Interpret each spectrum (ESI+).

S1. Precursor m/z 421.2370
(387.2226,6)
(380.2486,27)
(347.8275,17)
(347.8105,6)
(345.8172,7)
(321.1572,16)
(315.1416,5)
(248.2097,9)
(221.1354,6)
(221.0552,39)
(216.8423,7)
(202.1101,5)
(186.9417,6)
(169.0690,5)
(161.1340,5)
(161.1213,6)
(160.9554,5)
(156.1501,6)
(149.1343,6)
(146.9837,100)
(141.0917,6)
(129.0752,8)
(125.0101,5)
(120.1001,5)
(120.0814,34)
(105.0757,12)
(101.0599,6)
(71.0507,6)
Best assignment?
By mass alone: 161.1340 C12H17+, 156.1501 C8H18N3+, 120.0814 C8H10N+. Possible markers: 120.0814 (phenylalanine immonium). It comes off at 5.9 min.

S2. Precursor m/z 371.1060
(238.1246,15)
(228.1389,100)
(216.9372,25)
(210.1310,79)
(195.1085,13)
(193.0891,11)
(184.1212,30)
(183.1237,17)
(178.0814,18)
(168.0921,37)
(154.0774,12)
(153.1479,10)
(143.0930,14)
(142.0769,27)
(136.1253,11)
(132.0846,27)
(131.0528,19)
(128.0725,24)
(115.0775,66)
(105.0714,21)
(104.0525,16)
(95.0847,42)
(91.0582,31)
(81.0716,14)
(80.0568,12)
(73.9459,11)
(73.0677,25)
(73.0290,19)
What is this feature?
By mass alone: 143.0930 C5H11N4O+, 105.0714 C8H9+, 73.0290 C3H5O2+. It comes off at 5.0 min.

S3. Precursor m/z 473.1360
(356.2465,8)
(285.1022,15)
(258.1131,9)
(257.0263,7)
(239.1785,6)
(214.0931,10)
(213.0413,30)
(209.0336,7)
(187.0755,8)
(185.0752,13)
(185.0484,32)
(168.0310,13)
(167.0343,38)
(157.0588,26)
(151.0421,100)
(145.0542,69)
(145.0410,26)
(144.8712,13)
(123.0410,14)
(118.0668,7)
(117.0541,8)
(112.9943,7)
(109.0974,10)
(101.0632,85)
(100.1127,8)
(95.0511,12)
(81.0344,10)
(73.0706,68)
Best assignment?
By mass alone: 100.1127 C6H14N+, 81.0344 C5H5O+. It comes off at 4.2 min.

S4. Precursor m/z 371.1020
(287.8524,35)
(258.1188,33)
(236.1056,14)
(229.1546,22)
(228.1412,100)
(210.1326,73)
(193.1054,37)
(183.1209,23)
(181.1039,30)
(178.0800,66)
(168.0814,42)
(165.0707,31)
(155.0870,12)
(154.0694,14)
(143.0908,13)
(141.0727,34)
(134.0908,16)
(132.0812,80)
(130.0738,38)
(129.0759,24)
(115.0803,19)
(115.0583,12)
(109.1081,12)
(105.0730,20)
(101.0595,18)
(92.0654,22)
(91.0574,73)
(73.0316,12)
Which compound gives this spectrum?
By mass alone: 155.0870 C12H11+, 132.0812 C9H10N+. It comes off at 4.8 min.

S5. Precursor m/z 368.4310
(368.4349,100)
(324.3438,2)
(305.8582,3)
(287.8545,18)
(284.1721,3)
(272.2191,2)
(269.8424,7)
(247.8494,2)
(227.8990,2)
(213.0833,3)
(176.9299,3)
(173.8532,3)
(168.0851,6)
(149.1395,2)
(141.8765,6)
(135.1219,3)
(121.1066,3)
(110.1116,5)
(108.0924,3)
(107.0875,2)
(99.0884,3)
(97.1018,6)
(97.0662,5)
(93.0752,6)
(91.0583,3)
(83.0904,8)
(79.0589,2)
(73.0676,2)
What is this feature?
By mass alone: 97.1018 C7H13+, 97.0662 C6H9O+. It comes off at 5.8 min.

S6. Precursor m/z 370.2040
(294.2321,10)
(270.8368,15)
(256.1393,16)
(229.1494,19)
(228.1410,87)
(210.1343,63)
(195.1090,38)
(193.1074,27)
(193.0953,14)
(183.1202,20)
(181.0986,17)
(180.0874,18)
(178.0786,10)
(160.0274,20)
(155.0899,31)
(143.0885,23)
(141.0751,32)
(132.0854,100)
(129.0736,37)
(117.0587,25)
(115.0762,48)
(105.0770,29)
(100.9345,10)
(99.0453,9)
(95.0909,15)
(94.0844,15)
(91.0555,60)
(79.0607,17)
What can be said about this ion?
Ion formula probably C22H28NO4+. Much of the strong signal is not assigned to this ion. It comes off at 4.9 min.

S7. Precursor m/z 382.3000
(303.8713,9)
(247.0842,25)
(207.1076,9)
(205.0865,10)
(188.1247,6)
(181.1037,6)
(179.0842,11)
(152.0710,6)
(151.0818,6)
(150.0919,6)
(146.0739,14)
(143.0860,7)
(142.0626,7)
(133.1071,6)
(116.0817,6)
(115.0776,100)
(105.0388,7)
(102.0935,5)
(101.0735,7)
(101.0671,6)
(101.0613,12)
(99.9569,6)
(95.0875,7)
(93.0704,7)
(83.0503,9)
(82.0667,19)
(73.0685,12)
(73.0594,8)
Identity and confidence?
By mass alone: 143.0860 C11H11+, 93.0704 C7H9+, 83.0503 C5H7O+. It comes off at 5.0 min.

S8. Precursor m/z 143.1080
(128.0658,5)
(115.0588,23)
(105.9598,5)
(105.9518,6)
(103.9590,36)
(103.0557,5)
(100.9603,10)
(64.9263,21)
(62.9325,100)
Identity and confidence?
Likely formula C8H14O2 ([M+H]+, ion C8H15O2+). Much of the strong signal is not assigned to this ion. It comes off at 4.7 min.

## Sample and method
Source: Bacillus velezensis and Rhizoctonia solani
Mass spectrometer: Xevo G2 Q-Tof
Preparation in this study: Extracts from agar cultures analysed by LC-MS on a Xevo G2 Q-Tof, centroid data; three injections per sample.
Setting: co-culture zone, pathogen side
Treatment: co-culture with R. solani
Dataset: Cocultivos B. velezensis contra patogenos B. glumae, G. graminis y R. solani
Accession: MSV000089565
